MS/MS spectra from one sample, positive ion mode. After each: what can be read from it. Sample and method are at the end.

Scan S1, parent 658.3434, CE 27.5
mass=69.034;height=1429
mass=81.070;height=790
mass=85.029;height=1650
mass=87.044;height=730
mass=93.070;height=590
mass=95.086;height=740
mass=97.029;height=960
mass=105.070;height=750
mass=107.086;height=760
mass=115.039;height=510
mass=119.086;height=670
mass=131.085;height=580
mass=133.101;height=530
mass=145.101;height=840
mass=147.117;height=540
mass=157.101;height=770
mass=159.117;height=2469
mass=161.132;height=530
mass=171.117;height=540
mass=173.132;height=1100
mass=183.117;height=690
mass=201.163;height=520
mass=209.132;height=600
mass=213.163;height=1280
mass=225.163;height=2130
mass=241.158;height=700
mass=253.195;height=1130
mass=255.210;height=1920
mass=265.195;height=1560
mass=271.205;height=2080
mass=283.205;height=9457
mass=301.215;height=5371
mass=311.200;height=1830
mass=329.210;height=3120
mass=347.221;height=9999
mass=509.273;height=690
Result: Tentative composition C32H52NO13+.

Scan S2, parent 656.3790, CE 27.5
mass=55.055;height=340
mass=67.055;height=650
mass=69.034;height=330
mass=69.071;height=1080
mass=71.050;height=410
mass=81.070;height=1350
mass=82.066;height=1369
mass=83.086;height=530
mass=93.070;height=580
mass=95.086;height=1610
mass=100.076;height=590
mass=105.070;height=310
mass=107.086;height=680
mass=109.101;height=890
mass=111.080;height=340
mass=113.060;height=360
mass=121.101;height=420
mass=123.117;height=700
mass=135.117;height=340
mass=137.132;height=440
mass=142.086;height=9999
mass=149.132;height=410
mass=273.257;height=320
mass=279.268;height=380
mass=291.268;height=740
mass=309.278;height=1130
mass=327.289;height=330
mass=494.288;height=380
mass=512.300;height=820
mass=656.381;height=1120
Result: Low-mass fragments fit 142.086 C7H12NO2+, 95.086 C7H11+, 82.066 C5H8N+. Ranked ion formulas (unconfirmed): C37H54NO9+ 0.63.

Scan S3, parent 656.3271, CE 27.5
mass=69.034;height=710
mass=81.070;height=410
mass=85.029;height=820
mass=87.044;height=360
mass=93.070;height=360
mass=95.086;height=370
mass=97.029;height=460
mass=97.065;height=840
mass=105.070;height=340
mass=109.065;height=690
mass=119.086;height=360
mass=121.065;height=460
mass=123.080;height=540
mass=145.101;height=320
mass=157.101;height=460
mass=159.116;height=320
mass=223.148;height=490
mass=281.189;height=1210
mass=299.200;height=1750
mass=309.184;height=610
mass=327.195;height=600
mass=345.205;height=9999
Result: Tentative composition C32H50NO13+.

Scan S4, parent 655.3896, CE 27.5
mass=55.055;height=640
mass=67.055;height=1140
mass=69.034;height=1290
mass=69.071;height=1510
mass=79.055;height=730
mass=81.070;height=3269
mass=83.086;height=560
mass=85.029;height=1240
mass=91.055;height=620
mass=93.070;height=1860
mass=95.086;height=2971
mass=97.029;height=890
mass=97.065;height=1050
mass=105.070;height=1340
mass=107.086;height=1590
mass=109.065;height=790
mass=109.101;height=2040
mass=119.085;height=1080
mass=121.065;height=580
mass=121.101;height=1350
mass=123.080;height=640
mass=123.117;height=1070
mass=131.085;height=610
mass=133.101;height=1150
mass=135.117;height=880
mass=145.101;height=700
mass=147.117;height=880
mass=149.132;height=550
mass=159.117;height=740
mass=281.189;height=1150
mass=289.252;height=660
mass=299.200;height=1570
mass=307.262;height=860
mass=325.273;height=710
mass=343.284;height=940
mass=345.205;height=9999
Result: Low-mass fragments fit 109.101 C8H13+, 95.086 C7H11+, 81.070 C6H9+. Ranked ion formulas (unconfirmed): C31H59O14+ 0.74; C35H61O7P2+ 0.17. If right, neutral C31H58O14, [M+H]+.

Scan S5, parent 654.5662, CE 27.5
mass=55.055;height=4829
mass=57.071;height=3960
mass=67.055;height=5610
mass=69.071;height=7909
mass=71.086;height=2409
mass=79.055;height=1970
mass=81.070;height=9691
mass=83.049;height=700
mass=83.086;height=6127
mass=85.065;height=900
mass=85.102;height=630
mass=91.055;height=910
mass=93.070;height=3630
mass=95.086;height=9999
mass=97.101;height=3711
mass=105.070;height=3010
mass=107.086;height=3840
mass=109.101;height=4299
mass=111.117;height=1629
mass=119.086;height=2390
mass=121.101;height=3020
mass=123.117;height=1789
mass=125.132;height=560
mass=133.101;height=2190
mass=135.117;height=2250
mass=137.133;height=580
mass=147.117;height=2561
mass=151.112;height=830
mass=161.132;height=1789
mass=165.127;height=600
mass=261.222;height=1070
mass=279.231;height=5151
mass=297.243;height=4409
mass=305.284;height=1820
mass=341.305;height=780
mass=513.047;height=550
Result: Tentative composition C39H76NO6+.

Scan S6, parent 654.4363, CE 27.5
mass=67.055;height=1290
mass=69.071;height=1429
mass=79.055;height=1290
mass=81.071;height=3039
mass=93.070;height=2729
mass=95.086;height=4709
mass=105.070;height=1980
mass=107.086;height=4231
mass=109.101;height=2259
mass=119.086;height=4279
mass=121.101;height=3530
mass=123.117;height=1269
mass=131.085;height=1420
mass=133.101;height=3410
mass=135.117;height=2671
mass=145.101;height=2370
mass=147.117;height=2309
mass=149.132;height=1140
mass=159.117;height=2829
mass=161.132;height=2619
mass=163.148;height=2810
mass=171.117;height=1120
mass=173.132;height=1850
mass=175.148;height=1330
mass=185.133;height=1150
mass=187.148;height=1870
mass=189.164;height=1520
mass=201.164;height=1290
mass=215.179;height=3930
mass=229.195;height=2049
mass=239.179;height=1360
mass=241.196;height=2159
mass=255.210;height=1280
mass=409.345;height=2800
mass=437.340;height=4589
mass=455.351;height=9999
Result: Tentative composition C39H60NO7+.

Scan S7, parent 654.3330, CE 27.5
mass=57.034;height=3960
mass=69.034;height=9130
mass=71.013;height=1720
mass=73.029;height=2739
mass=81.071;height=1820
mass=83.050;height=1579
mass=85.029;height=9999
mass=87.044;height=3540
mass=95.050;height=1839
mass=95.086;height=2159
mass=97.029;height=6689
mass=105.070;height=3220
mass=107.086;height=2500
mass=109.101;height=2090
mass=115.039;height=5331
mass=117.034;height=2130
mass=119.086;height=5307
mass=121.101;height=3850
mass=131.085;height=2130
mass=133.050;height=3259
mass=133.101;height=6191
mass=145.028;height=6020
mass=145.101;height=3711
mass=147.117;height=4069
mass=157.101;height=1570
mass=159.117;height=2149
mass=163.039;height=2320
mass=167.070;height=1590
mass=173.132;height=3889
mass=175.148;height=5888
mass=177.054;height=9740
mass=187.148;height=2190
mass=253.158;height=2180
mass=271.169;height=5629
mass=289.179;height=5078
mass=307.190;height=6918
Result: C29H52NO15+; most likely C29H48O15 as [M+NH4]+. No structure assigned.

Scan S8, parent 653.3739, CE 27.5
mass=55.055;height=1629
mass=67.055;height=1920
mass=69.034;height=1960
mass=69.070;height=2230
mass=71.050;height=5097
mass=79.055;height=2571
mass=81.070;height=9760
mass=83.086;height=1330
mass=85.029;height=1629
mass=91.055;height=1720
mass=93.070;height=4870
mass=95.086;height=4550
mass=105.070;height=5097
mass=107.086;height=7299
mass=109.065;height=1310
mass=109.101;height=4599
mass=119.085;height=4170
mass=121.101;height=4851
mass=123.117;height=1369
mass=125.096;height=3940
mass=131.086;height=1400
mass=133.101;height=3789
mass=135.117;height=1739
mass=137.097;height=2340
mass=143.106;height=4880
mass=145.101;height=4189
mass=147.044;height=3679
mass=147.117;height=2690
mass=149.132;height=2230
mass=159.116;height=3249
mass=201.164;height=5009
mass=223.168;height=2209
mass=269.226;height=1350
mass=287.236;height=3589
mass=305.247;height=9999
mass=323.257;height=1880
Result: Low-mass fragments fit 107.086 C8H11+, 81.070 C6H9+, 71.050 C4H7O+. Ranked ion formulas (unconfirmed): C31H57O14+ 0.81. If right, neutral C31H56O14, [M+H]+.

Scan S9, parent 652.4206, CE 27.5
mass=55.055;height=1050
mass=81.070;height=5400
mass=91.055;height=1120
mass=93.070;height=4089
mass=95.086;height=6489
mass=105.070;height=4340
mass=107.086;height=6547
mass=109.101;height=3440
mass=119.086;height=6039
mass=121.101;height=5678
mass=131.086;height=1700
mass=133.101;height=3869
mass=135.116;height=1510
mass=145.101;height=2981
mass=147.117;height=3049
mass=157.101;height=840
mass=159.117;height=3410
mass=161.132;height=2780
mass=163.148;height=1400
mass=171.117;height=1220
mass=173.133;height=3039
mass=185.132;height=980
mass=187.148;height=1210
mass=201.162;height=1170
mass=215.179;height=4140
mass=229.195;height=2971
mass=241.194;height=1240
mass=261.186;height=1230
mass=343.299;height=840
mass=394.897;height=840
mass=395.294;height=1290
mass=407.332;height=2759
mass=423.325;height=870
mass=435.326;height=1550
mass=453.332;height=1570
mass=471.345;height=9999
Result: Ion formula C39H58NO7+; adduct and structure open.

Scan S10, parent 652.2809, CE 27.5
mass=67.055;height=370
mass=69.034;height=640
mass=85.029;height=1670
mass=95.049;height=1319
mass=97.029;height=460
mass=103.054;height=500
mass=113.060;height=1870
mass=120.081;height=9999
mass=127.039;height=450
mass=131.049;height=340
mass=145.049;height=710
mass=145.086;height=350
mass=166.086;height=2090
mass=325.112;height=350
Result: Low-mass fragments fit 120.081 C8H10N+, 113.060 C6H9O2+, 85.029 C4H5O2+. Often a marker: 120.081 (phenylalanine immonium); isomers are possible. Ranked ion formulas (unconfirmed): C28H46NO16+ 0.86. If right, neutral C28H42O16, [M+NH4]+.

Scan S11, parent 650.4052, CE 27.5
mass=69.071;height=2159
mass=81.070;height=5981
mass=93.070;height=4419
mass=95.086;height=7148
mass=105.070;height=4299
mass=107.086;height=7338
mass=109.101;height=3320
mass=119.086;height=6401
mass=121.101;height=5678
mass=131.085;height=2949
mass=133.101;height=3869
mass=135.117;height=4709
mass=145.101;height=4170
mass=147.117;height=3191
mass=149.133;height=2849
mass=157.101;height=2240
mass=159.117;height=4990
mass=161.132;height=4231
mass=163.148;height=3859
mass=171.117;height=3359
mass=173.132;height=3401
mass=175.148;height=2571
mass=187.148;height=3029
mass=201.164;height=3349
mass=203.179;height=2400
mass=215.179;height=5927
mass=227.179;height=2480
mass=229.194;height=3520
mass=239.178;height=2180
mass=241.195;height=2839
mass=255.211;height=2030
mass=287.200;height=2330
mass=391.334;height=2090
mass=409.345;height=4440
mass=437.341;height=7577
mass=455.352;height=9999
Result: Tentative composition C39H56NO7+.

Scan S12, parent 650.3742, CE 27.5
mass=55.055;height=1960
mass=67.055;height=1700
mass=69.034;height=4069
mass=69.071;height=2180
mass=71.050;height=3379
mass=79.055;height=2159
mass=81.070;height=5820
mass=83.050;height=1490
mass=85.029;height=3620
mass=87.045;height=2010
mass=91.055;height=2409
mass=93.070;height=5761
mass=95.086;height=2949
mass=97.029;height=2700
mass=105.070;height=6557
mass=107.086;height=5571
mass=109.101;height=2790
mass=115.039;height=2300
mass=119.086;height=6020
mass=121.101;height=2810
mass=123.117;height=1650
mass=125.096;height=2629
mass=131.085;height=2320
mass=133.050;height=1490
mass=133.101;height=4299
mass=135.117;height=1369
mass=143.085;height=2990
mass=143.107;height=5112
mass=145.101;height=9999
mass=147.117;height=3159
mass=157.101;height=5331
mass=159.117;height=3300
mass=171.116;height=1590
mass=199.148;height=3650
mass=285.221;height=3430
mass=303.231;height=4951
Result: Tentative composition C31H56NO13+.

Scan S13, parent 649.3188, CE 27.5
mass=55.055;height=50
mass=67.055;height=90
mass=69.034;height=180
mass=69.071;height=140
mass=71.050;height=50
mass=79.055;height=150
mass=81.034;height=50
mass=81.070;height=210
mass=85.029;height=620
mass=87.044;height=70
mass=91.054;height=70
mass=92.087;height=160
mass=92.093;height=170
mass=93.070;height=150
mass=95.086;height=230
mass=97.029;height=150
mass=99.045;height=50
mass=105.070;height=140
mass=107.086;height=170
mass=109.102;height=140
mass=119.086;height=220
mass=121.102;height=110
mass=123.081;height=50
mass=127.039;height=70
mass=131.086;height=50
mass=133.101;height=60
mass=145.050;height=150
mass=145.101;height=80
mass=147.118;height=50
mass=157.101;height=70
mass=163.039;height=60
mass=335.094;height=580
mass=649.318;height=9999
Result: Low-mass fragments fit 119.086 C9H11+, 95.086 C7H11+, 85.029 C4H5O2+.

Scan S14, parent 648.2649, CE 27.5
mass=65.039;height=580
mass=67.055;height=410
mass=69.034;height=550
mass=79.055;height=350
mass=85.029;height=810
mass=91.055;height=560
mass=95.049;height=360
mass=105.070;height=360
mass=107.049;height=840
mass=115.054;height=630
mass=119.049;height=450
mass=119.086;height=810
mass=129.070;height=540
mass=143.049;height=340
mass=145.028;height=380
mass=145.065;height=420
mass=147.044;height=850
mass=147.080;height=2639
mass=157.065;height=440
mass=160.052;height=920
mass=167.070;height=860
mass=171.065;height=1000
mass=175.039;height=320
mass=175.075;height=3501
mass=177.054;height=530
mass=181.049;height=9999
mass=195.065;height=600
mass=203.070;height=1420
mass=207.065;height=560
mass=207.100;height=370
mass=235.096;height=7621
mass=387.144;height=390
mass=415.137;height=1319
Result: Low-mass fragments fit 147.080 C10H11O+, 107.049 C7H7O+, 85.029 C4H5O2+. Ranked ion formulas (unconfirmed): C32H42NO13+ 0.58.

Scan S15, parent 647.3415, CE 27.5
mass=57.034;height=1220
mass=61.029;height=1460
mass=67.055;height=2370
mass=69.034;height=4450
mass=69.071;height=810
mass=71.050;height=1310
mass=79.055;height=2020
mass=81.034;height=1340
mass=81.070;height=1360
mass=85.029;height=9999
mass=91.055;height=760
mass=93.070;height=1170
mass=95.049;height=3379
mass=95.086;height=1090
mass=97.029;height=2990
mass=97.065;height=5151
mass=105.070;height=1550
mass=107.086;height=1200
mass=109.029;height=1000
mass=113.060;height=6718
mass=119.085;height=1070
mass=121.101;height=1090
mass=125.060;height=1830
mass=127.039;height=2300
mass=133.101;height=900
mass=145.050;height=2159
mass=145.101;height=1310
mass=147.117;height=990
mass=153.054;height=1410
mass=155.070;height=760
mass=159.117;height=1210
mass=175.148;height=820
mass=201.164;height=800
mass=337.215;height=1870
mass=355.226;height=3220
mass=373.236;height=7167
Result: C35H51O11+; most likely C35H50O11 as [M+H]+. No structure assigned.

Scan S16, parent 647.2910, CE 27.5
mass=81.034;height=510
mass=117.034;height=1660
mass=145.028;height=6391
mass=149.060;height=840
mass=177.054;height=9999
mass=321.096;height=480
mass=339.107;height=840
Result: Low-mass fragments fit 81.034 C5H5O+. Ranked ion formulas (unconfirmed): C30H47O15+ 0.86. If right, neutral C30H46O15, [M+H]+.

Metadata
Organism listed for the study: Crataegus pinnatifida
Instrument: Q Exactive
Dataset: Reference metabolome of Crataegus pinnatifida, several tissues, redundant spectra removed
